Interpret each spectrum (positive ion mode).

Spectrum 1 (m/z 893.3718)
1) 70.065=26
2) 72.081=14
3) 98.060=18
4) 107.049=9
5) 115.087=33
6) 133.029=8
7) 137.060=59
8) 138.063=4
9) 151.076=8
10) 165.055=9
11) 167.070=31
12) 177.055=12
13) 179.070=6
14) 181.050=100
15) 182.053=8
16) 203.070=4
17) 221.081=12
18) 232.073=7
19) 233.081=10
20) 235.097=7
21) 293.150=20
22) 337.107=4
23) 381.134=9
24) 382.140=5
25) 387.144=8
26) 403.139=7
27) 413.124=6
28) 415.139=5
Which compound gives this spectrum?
By mass alone: 151.076 C9H11O2+, 137.060 C8H9O2+, 115.087 C5H11N2O+, 107.049 C7H7O+, 98.060 C5H8NO+, 72.081 C4H10N+, 70.065 C4H8N+. Formula: undetermined. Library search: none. Eluted at 207 s.

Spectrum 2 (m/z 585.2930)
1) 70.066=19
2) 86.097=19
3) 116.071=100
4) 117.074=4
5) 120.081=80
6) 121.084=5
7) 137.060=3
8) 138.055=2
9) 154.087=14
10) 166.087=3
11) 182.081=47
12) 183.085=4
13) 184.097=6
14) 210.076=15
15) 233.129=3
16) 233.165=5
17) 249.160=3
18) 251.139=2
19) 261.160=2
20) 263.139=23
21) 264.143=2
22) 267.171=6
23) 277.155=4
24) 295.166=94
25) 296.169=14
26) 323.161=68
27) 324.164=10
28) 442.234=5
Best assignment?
Likely formula C30H40N4O8 ([M+H]+, ion C30H41N4O8+). Eluted at 213 s.
Annotated peaks: 70.066: C4H8N+; 86.097: C5H12N+; 116.071: C5H10NO2+; 120.081: C8H10N+; 154.087: C8H12NO2+; 182.081: C9H12NO3+; 184.097: C9H14NO3+; 210.076: C10H12NO4+; 233.165: C14H21N2O+; 263.139: C14H19N2O3+; 267.171: C14H23N2O3+; 277.155: C15H21N2O3+; 295.166: C15H23N2O4+; 323.161: C16H23N2O5+; 442.234: C24H32N3O5+

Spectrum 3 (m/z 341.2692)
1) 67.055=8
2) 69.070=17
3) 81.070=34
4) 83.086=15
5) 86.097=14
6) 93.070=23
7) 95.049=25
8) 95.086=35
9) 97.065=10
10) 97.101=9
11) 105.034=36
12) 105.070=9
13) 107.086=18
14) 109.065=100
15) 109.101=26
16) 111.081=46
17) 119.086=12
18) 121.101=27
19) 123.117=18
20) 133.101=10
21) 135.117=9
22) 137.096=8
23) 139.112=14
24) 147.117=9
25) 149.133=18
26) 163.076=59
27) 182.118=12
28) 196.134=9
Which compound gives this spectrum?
By mass alone: 149.133 C11H17+, 139.112 C9H15O+, 137.096 C9H13O+, 135.117 C10H15+, 133.101 C10H13+, 123.117 C9H15+, 119.086 C9H11+, 111.081 C7H11O+, 109.101 C8H13+, 109.065 C7H9O+, 107.086 C8H11+, 105.070 C8H9+, 97.101 C7H13+, 97.065 C6H9O+, 95.086 C7H11+, 95.049 C6H7O+, 93.070 C7H9+, 86.097 C5H12N+, 83.086 C6H11+, 81.070 C6H9+, 69.070 C5H9+, 67.055 C5H7+. Formula: undetermined. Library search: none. Eluted at 205 s.

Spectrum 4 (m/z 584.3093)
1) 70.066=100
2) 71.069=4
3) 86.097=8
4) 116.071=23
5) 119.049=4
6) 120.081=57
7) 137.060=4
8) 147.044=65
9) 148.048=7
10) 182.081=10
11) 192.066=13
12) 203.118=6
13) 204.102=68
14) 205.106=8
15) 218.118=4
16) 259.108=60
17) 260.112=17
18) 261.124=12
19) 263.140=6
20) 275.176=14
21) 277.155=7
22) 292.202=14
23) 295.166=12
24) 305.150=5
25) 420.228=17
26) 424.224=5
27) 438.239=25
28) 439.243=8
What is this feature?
By mass alone: 120.081 C8H10N+, 116.071 C5H10NO2+, 86.097 C5H12N+, 70.066 C4H8N+. Formula: undetermined. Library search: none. Eluted at 208 s.

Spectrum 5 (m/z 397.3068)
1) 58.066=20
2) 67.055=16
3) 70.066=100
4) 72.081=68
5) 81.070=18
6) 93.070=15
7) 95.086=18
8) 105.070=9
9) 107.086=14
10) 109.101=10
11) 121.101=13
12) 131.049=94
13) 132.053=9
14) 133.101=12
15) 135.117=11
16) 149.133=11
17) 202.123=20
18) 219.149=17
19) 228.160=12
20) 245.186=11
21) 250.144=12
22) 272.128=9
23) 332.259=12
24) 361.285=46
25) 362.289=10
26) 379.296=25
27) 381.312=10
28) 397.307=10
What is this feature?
Likely formula C22H40N2O4 ([M+H]+, ion C22H41N2O4+). Eluted at 213 s.
Annotated peaks: 58.066: C3H8N+; 67.055: C5H7+; 70.066: C4H8N+; 72.081: C4H10N+; 81.070: C6H9+; 93.070: C7H9+; 95.086: C7H11+; 105.070: C8H9+; 107.086: C8H11+; 109.101: C8H13+; 131.049: C9H7O+; 133.101: C10H13+; 135.117: C10H15+; 149.133: C11H17+; 202.123: C13H16NO+; 228.160: C12H22NO3+; 245.186: C12H25N2O3+; 332.259: C21H34NO2+ loss of CH7NO2; 361.285: C22H37N2O2+ loss of 2 H2O; 379.296: C22H39N2O3+ loss of H2O; 397.307: C22H41N2O4+ precursor

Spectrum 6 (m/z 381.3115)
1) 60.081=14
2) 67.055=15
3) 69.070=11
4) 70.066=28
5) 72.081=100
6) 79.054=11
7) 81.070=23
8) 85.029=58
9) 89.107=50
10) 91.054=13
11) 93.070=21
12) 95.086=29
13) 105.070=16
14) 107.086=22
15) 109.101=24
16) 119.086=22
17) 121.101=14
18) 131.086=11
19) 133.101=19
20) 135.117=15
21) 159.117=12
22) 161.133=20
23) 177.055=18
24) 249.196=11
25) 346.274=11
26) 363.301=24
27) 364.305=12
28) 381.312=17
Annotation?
Tentatively the lipid FA 18:3;O2 amide of putrescine (C22H40N2O3, [M+H]+). Eluted at 209 s.
Annotated peaks: 60.081: C3H10N+; 67.055: C5H7+; 69.070: C5H9+; 70.066: C4H8N+; 72.081: C4H10N+; 79.054: C6H7+; 81.070: C6H9+; 85.029: C4H5O2+; 89.107: C4H13N2+; 91.054: C7H7+; 93.070: C7H9+; 95.086: C7H11+; 105.070: C8H9+; 107.086: C8H11+; 109.101: C8H13+; 119.086: C9H11+; 131.086: C10H11+; 133.101: C10H13+; 135.117: C10H15+; 159.117: C12H15+; 161.133: C12H17+; 177.055: C10H9O3+; 249.196: C15H25N2O+; 346.274: C22H36NO2+ loss of H2O + NH3; 363.301: C22H39N2O2+ loss of H2O; 381.312: C22H41N2O3+ precursor

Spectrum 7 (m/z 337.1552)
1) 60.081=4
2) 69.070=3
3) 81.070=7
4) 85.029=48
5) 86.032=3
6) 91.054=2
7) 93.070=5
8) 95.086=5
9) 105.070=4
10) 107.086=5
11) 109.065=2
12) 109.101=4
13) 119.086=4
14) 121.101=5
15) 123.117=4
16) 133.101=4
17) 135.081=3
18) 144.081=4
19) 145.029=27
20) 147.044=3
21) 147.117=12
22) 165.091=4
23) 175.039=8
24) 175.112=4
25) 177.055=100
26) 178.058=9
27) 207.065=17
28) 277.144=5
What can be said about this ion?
[M+H]+ of C20H20N2O3; best candidate, uncertain: COc1cc(C=CC(=O)NCCc2c[nH]c3ccccc23)ccc1O. Eluted at 205 s.
Annotated peaks: 81.070: C6H9+; 85.029: C4H5O2+; 93.070: C7H9+; 95.086: C7H11+; 105.070: C8H9+; 107.086: C8H11+; 109.101: C8H13+; 119.086: C9H11+; 144.081: C10H10N+; 145.029: C9H5O2+; 147.117: C11H15+; 165.091: C10H13O2+; 175.039: C10H7O3+; 177.055: C10H9O3+
Possible structures for C20H20N2O3 [M+H]+ (probability): COc1cc(C=CC(=O)NCCc2c[nH]c3ccccc23)ccc1O 0.61; not listed 0.39

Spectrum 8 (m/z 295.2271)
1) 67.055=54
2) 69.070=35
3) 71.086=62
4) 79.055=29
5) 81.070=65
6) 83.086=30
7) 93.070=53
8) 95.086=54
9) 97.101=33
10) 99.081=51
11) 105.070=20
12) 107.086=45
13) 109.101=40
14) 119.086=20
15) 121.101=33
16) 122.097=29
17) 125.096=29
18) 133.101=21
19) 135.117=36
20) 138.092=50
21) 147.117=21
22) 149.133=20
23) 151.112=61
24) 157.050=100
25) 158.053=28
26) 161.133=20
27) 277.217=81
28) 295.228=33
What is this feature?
Neutral losses: H2O to 277.217. By mass alone: 161.133 C12H17+, 151.112 C10H15O+, 149.133 C11H17+, 147.117 C11H15+, 135.117 C10H15+, 133.101 C10H13+, 125.096 C8H13O+, 119.086 C9H11+, 109.101 C8H13+, 107.086 C8H11+, 105.070 C8H9+, 99.081 C6H11O+, 97.101 C7H13+, 95.086 C7H11+, 93.070 C7H9+, 83.086 C6H11+, 81.070 C6H9+, 79.055 C6H7+, 71.086 C5H11+, 69.070 C5H9+, 67.055 C5H7+. Formula: undetermined. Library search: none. Eluted at 209 s.

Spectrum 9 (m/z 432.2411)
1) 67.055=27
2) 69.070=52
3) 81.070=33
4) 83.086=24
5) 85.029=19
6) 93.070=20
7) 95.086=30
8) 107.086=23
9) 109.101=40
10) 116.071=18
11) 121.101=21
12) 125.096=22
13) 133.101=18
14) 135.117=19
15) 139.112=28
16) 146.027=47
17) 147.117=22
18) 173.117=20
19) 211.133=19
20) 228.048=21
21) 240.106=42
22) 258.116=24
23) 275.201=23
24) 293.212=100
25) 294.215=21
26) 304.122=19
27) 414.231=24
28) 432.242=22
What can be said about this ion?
Ion formula probably C21H38NO6S+. This scan alone may not settle the call. Eluted at 208 s.
Annotated peaks: 67.055: C5H7+; 69.070: C5H9+; 81.070: C6H9+; 83.086: C6H11+; 85.029: C4H5O2+; 93.070: C7H9+; 95.086: C7H11+; 107.086: C8H11+; 109.101: C8H13+; 116.071: C5H10NO2+; 125.096: C8H13O+; 133.101: C10H13+; 135.117: C10H15+; 139.112: C9H15O+; 146.027: C5H8NO2S+; 147.117: C11H15+; 173.117: C9H17O3+; 211.133: C12H19O3+; 228.048: C13H10NOS+; 240.106: C12H18NO2S+; 258.116: C12H20NO3S+; 275.201: C18H27O2+; 293.212: C18H29O3+; 304.122: C13H22NO5S+; 414.231: C21H36NO5S+ loss of H2O; 432.242: C21H38NO6S+ precursor

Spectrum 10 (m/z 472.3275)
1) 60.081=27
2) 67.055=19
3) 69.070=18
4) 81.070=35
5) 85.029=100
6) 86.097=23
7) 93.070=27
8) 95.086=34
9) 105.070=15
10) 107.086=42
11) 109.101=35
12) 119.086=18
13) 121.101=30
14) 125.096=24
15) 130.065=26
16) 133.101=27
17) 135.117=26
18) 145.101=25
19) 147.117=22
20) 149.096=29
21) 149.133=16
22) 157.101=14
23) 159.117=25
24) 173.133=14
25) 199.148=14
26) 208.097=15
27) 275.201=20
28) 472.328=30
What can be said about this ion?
Likely formula C25H45NO7 ([M+H]+, ion C25H46NO7+). Eluted at 207 s.
Annotated peaks: 60.081: C3H10N+; 67.055: C5H7+; 69.070: C5H9+; 81.070: C6H9+; 85.029: C4H5O2+; 86.097: C5H12N+; 93.070: C7H9+; 95.086: C7H11+; 105.070: C8H9+; 107.086: C8H11+; 109.101: C8H13+; 119.086: C9H11+; 125.096: C8H13O+; 130.065: C9H8N+; 133.101: C10H13+; 135.117: C10H15+; 145.101: C11H13+; 147.117: C11H15+; 149.096: C10H13O+; 149.133: C11H17+; 157.101: C12H13+; 159.117: C12H15+; 173.133: C13H17+; 199.148: C15H19+; 208.097: C11H14NO3+; 472.328: C25H46NO7+ precursor

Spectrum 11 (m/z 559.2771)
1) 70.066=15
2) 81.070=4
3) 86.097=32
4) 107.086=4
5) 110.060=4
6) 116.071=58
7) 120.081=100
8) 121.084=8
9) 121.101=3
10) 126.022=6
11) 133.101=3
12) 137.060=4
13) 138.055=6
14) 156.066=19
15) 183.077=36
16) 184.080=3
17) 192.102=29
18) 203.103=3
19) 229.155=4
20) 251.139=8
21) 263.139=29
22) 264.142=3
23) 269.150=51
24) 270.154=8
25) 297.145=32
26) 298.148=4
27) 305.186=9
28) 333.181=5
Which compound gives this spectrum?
By mass alone: 156.066 C7H10NO3+, 138.055 C7H8NO2+, 120.081 C8H10N+, 116.071 C5H10NO2+, 86.097 C5H12N+, 70.066 C4H8N+. Candidate ion formulas, none certain: C28H39N4O8+ (97% of fragment height). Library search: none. Eluted at 207 s.

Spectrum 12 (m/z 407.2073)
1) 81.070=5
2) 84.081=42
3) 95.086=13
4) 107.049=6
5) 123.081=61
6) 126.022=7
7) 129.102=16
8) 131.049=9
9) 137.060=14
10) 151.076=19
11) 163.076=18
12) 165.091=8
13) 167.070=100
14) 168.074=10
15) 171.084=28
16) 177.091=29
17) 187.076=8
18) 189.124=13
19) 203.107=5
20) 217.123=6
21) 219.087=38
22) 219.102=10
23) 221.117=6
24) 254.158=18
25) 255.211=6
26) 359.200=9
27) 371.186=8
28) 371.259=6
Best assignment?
By mass alone: 167.070 C9H11O3+, 165.091 C10H13O2+, 151.076 C9H11O2+, 137.060 C8H9O2+, 129.102 C6H13N2O+, 123.081 C8H11O+, 107.049 C7H7O+, 95.086 C7H11+, 84.081 C5H10N+, 81.070 C6H9+. Formula: undetermined. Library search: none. Eluted at 211 s.

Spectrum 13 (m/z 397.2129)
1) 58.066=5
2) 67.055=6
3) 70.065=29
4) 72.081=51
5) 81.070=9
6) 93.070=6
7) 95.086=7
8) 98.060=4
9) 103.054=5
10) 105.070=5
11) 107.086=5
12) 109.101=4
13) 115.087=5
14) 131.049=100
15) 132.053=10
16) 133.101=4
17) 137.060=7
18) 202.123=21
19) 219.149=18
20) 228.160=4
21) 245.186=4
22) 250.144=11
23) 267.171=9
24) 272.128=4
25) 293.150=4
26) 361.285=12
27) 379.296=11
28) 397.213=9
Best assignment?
Likely formula C23H28N2O4 ([M+H]+, ion C23H29N2O4+). Eluted at 213 s.
Annotated peaks: 58.066: C3H8N+; 67.055: C5H7+; 70.065: C4H8N+; 72.081: C4H10N+; 81.070: C6H9+; 93.070: C7H9+; 95.086: C7H11+; 98.060: C5H8NO+; 103.054: C8H7+; 105.070: C8H9+; 107.086: C8H11+; 109.101: C8H13+; 115.087: C5H11N2O+; 131.049: C9H7O+; 137.060: C8H9O2+; 202.123: C13H16NO+; 219.149: C13H19N2O+; 250.144: C14H20NO3+; 267.171: C14H23N2O3+; 272.128: C16H18NO3+; 293.150: C15H21N2O4+; 397.213: C23H29N2O4+ precursor
Possible structures for C23H28N2O4 [M+H]+ (probability): COc1cc(CCC(=O)NCCCCNC(=O)C=Cc2ccccc2)ccc1O (in silico) 0.18; not listed 0.82

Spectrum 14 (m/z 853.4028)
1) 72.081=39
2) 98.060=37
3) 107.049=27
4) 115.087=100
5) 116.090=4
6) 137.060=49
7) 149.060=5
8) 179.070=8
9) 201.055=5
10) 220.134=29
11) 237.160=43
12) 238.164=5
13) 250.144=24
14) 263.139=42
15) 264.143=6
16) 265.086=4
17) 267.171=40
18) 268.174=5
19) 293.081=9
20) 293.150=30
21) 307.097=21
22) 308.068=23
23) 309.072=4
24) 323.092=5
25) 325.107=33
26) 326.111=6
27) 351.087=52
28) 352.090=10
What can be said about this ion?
By mass alone: 137.060 C8H9O2+, 115.087 C5H11N2O+, 107.049 C7H7O+, 98.060 C5H8NO+, 72.081 C4H10N+. Formula: undetermined. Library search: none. Eluted at 214 s.

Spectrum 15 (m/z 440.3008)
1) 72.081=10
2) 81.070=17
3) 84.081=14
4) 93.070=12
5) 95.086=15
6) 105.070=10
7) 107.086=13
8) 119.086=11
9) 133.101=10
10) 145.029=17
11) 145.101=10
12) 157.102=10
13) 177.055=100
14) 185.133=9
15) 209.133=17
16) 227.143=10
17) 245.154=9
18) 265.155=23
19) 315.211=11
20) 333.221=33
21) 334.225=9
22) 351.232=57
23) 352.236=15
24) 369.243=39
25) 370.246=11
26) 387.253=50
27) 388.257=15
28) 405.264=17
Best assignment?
Likely formula C24H38O6 ([M+NH4]+, ion C24H42NO6+). This scan alone may not settle the call. Eluted at 205 s.
Annotated peaks: 81.070: C6H9+; 93.070: C7H9+; 95.086: C7H11+; 105.070: C8H9+; 107.086: C8H11+; 119.086: C9H11+; 133.101: C10H13+; 145.029: C9H5O2+; 145.101: C11H13+; 157.102: C12H13+; 177.055: C10H9O3+; 185.133: C14H17+; 209.133: C16H17+; 227.143: C16H19O+; 351.232: C24H31O2+ loss of H11NO4; 369.243: C24H33O3+ loss of H9NO3; 387.253: C24H35O4+ loss of 2 H2O + NH3; 405.264: C24H37O5+ loss of H2O + NH3
Possible structures for C24H38O6 [M+NH4]+ (probability): CC(CCC(=O)O)C1CCC2C3C(=O)C(O)C4CC(O)CCC4(C)C3CC(O)C12C 0.07; CC(CCC(=O)O)C1CCC2C3C(O)CC4CC(O)CCC4(C)C3C(O)C(=O)C12C 0.04; not listed 0.89

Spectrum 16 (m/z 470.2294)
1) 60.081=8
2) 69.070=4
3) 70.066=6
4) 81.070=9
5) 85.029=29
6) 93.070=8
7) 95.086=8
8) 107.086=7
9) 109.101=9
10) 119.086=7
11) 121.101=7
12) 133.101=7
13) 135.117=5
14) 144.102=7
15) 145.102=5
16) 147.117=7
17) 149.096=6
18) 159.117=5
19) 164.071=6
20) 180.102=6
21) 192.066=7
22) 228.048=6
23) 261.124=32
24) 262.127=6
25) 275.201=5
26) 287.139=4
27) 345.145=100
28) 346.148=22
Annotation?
Candidate ion formulas, none certain: C25H32N3O6+ (89% of fragment height). Top candidate: [M+H]+ of C25H31N3O6. If C25H32N3O6+: main product ions: 345.145 C18H21N2O5+, 287.139 C16H19N2O3+, 275.201 C18H27O2+, 261.124 C14H17N2O3+, 192.066 C10H10NO3+, 180.102 C10H14NO2+, 164.071 C9H10NO2+, 159.117 C12H15+, 149.096 C10H13O+, 147.117 C11H15+, 145.102 C11H13+, 144.102 C7H14NO2+, 135.117 C10H15+, 133.101 C10H13+, 119.086 C9H11+, 109.101 C8H13+, 107.086 C8H11+, 95.086 C7H11+, 93.070 C7H9+, 85.029 C4H5O2+, 81.070 C6H9+, 70.066 C4H8N+, 69.070 C5H9+, 60.081 C3H10N+. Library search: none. Eluted at 205 s.

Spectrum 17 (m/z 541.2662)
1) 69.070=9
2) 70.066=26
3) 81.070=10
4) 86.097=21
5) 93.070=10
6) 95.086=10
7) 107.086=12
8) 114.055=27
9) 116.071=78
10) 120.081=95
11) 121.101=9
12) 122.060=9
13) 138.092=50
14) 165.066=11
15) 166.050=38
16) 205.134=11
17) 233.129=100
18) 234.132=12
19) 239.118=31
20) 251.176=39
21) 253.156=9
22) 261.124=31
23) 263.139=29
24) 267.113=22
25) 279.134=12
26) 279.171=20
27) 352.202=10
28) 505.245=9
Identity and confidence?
By mass alone: 138.092 C8H12NO+, 122.060 C7H8NO+, 120.081 C8H10N+, 116.071 C5H10NO2+, 114.055 C5H8NO2+, 107.086 C8H11+, 95.086 C7H11+, 93.070 C7H9+, 86.097 C5H12N+, 81.070 C6H9+, 70.066 C4H8N+, 69.070 C5H9+. Candidate ion formulas, none certain: C28H37N4O7+ (100% of fragment height). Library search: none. Eluted at 214 s.

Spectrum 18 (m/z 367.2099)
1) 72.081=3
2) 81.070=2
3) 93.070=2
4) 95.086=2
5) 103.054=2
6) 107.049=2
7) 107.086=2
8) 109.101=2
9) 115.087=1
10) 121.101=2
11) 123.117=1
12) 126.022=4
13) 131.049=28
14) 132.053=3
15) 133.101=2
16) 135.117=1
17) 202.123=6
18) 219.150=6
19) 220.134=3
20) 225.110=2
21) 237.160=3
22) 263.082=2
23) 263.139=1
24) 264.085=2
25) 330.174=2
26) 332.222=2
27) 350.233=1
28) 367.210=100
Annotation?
Ion formula probably C18H32NaO6+. Eluted at 209 s.
Annotated peaks: 81.070: C6H9+; 93.070: C7H9+; 95.086: C7H11+; 103.054: C8H7+; 107.049: C7H7O+; 107.086: C8H11+; 109.101: C8H13+; 123.117: C9H15+; 131.049: C9H7O+; 133.101: C10H13+; 135.117: C10H15+; 225.110: C10H18NaO4+; 367.210: C18H32NaO6+ precursor

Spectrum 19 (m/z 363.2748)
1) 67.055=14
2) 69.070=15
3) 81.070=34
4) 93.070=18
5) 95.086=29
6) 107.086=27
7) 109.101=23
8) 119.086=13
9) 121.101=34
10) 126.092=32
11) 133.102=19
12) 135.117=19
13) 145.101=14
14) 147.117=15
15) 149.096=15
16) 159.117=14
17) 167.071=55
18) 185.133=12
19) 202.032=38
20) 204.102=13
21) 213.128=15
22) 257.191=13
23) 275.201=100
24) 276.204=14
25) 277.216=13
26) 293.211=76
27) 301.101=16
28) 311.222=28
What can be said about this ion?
Ion formula probably C19H39O6+. Eluted at 212 s.
Annotated peaks: 67.055: C5H7+; 69.070: C5H9+; 81.070: C6H9+; 93.070: C7H9+; 95.086: C7H11+; 107.086: C8H11+; 109.101: C8H13+; 119.086: C9H11+; 133.102: C10H13+; 135.117: C10H15+; 145.101: C11H13+; 147.117: C11H15+; 149.096: C10H13O+; 159.117: C12H15+; 167.071: C9H11O3+; 185.133: C14H17+; 275.201: C18H27O2+ loss of CH12O4; 277.216: C18H29O2+ loss of CH10O4; 293.211: C18H29O3+ loss of CH10O3; 311.222: C18H31O4+ loss of CH8O2

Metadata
Organism: Mus musculus
Acquired on: Q Exactive
Method: C18 positive mode DDA Q Exactive
Material: feces
Title: Maternal Infant Mouse Antibiotics
Tags: antibiotics, milk
Repository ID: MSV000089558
